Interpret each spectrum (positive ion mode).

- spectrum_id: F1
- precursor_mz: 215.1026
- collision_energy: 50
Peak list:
70.0650 Th / 1.00 <C4H8N+ loss of C5H7NO4>
72.0809 Th / 0.02
132.0653 Th / 0.03
187.1238 Th / 0.02
$$$$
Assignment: C9H15N2O4+; most likely C9H14N2O4 as [M+H]+. No structure assigned. Likely class: Carboxylic acids and derivatives. Confidence 0.88. The spectrum may be mixed. Elutes at 17.7 min.

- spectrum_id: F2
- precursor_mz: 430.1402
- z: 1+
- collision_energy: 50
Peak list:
70.0648 Th / 1.00 <C4H8N+>
71.0448 Th / 0.20
86.0966 Th / 0.35 <C5H12N+>
241.0757 Th / 0.17 <C11H15NO3S+•>
285.8171 Th / 0.20
304.0519 Th / 0.20 <C14H17KO3S+•>
306.8221 Th / 0.17
321.9102 Th / 0.17
367.1114 Th / 0.18
$$$$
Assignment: Tentatively Glu-Ile-Met, CCC(C)C(NC(=O)C(N)CCC(=O)O)C(=O)NC(CCSC)C(=O)O or a related isomer (C16H29N3O6S, [M+K]+). Likely class: Polypeptides. Another ion of the same compound would help confirm this. Confidence 0.51. Elutes at 6.5 min.

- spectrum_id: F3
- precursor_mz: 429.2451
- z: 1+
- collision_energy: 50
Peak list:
70.0650 Th / 1.00 <C4H8N+>
84.0808 Th / 0.37 <C5H10N+>
129.1024 Th / 0.24 <C6H13N2O+>
140.3867 Th / 0.12
178.7028 Th / 0.12
228.4145 Th / 0.48
230.6866 Th / 0.13
$$$$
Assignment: C18H33N6O6+; most likely C18H32N6O6 as [M+H]+. No structure assigned. Likely class: Polypeptides. This scan alone may not settle the call. Confidence 0.93. Elutes at 12.6 min.

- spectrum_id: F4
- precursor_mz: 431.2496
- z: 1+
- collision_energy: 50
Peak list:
55.0542 Th / 0.06 <C4H7+>
70.0652 Th / 0.10 <C4H8N+>
72.0807 Th / 1.00 <C4H10N+>
84.0446 Th / 0.12 <C4H6NO+>
84.0811 Th / 0.11 <C5H10N+>
86.0961 Th / 0.50 <C5H12N+>
132.1012 Th / 0.07 <C6H14NO2+>
143.1177 Th / 0.10 <C7H15N2O+>
171.1492 Th / 0.13 <C9H19N2O+>
199.1444 Th / 0.07 <C10H19N2O2+>
241.0882 Th / 0.05
357.9980 Th / 0.04
$$$$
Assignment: C19H35N4O7+; most likely C19H34N4O7 as [M+H]+. No structure assigned. Likely class: Polypeptides. This scan alone may not settle the call. Confidence 0.92. Elutes at 6.3 min.

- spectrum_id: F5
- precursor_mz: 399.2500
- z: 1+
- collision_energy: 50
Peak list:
55.0541 Th / 0.47 <C4H7+>
57.0697 Th / 1.00 <C4H9+>
71.0186 Th / 0.14
101.0962 Th / 0.14 <C6H13O+>
119.0855 Th / 0.40 <C9H11+>
180.8667 Th / 0.17
199.0717 Th / 0.17
272.2371 Th / 0.19
$$$$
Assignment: [M+H]+ of C18H39O7P; best candidate, uncertain: Tri(butoxyethyl)phosphate, CCCCOCCOP(=O)(OCCOCCCC)OCCOCCCC. Confidence 0.66. Elutes at 0.7 min.
Chance of each structure for C18H39O7P [M+H]+: 0.66 Tri(butoxyethyl)phosphate, CCCCOCCOP(=O)(OCCOCCCC)OCCOCCCC; 0.07 tris[2-(2-methylpropoxy)ethyl] phosphate, CC(C)COCCOP(=O)(OCCOCC(C)C)OCCOCC(C)C; 0.27 something else

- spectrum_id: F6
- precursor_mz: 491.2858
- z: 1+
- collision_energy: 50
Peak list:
70.0650 Th / 1.00 <C4H8N+>
72.0806 Th / 0.09 <C4H10N+>
86.0962 Th / 0.06 <C5H12N+>
91.0540 Th / 0.02
119.0488 Th / 0.02
136.0756 Th / 0.20 <C8H10NO+>
229.1546 Th / 0.21 <C11H21N2O3+>
235.1448 Th / 0.02
279.1339 Th / 0.03
$$$$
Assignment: C25H39N4O6+; most likely C25H38N4O6 as [M+H]+. No structure assigned. Confidence 0.85. Elutes at 1.9 min.
Chance of each structure for C25H38N4O6 [M+H]+: 0.18 tyrosyl-l-valyl-l-prolyl-l-leucine, CC(C)CC(NC(=O)C1CCCN1C(=O)C(NC(=O)C(N)Cc1ccc(O)cc1)C(C)C)C(=O)O; 0.03 CCC(C)C(NC(=O)C1CCCN1C(=O)C(NC(=O)C(N)Cc1ccc(O)cc1)C(C)C)C(=O)O (in silico); 0.79 something else

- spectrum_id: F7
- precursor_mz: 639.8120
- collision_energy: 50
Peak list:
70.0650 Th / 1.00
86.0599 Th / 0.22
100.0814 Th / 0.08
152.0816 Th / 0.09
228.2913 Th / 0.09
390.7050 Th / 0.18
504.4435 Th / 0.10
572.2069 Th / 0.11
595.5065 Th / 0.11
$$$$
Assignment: Low-mass fragments fit 152.0816 C7H10N3O+, 86.0599 C4H8NO+, 70.0650 C4H8N+. Commonly read as 70.0650 (proline immonium), though other structures fit. Elutes at 14.6 min.

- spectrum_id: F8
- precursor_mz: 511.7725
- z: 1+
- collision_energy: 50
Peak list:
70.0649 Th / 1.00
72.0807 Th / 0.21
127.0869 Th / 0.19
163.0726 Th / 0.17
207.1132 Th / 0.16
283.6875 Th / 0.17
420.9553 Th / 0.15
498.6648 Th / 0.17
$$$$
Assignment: Low-mass fragments fit 127.0869 C6H11N2O+, 72.0807 C4H10N+, 70.0649 C4H8N+. Commonly read as 70.0649 (proline immonium), though other structures fit. Elutes at 11.8 min.

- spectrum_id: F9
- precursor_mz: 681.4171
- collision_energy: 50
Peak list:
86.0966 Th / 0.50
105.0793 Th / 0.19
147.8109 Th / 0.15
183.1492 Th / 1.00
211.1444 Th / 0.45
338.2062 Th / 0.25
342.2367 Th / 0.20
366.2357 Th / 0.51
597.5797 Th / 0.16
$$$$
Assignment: Low-mass fragments fit 86.0966 C5H12N+. Commonly read as 86.0966 (leucine or isoleucine immonium), though other structures fit. Elutes at 2.0 min.

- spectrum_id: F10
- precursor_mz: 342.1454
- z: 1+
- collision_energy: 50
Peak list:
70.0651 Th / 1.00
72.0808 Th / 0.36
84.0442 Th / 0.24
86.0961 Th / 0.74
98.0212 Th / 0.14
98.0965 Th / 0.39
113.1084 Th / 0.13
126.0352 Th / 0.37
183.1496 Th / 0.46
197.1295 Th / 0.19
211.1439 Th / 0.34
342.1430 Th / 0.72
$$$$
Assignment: Low-mass fragments fit 98.0965 C6H12N+, 86.0961 C5H12N+, 84.0442 C4H6NO+, 72.0808 C4H10N+, 70.0651 C4H8N+. Commonly read as 86.0961 (leucine or isoleucine immonium), 84.0442 (glutamate or glutamine fragment), 70.0651 (proline immonium), though other structures fit. Elutes at 5.3 min.

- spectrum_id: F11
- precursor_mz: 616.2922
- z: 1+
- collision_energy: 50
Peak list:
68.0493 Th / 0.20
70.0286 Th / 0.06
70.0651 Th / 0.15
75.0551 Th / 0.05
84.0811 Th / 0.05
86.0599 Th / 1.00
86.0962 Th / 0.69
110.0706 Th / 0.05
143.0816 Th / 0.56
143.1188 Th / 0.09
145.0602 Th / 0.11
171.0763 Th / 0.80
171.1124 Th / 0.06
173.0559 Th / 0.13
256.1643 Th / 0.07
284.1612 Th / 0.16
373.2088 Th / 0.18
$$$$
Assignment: Low-mass fragments fit 173.0559 C6H9N2O4+, 171.1124 C8H15N2O2+, 171.0763 C7H11N2O3+, 145.0602 C5H9N2O3+, 143.0816 C6H11N2O2+, 86.0962 C5H12N+, 86.0599 C4H8NO+, 70.0651 C4H8N+, 70.0286 C3H4NO+, 68.0493 C4H6N+. Commonly read as 86.0962 (leucine or isoleucine immonium), 70.0651 (proline immonium), though other structures fit. Elutes at 9.8 min.

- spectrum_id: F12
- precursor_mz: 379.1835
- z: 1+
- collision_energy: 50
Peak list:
56.0331 Th / 0.12
149.0713 Th / 0.55 <C8H9N2O+>
163.0867 Th / 0.40 <C9H11N2O+>
167.0818 Th / 1.00 <C8H11N2O2+>
181.0975 Th / 0.45 <C9H13N2O2+ loss of C8H15NaO4>
220.1449 Th / 0.59 <C14H20O2+•>
234.1601 Th / 0.50
266.0978 Th / 0.30
$$$$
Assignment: C17H28N2NaO6+; most likely C17H28N2O6 as [M+Na]+. No structure assigned. Likely class: Carboxylic acids and derivatives. Another ion of the same compound would help confirm this. Confidence 0.90. The spectrum may be mixed. Elutes at 1.6 min.

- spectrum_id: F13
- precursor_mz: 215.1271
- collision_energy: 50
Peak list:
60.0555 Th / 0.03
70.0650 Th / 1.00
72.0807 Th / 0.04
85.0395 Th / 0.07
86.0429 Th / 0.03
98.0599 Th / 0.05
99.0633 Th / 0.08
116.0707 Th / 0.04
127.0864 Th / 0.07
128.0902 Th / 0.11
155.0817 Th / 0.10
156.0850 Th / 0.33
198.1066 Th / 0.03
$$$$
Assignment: Low-mass fragments fit 155.0817 C7H11N2O2+, 70.0650 C4H8N+. Commonly read as 70.0650 (proline immonium), though other structures fit. The spectrum may be mixed. Elutes at 7.8 min.

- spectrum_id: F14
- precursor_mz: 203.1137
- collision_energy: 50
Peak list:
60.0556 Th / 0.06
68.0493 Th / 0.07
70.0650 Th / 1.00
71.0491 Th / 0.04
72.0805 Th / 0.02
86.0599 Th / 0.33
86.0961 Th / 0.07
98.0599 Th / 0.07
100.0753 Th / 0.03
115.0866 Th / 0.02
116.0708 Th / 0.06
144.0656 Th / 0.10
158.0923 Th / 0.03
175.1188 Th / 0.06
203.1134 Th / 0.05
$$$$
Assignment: Low-mass fragments fit 144.0656 C6H10NO3+, 116.0708 C5H10NO2+, 98.0599 C5H8NO+, 86.0961 C5H12N+, 86.0599 C4H8NO+, 70.0650 C4H8N+, 68.0493 C4H6N+. Commonly read as 70.0650 (proline immonium), though other structures fit. The spectrum may be mixed. Elutes at 9.8 min.

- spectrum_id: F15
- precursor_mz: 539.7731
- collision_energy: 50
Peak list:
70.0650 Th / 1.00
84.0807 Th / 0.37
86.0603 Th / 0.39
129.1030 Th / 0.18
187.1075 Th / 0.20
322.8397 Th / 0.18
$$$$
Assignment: Low-mass fragments fit 86.0603 C4H8NO+, 84.0807 C5H10N+, 70.0650 C4H8N+. Commonly read as 84.0807 (lysine or pipecolate immonium), 70.0650 (proline immonium), though other structures fit. Elutes at 13.4 min.

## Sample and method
Organism: Escherichia coli
Instrument: Thermo Orbitrap Exploris 240
Material: culture supernatant
Strain: clinical isolate
Time: 4 h
Dose: 4x MIC
Data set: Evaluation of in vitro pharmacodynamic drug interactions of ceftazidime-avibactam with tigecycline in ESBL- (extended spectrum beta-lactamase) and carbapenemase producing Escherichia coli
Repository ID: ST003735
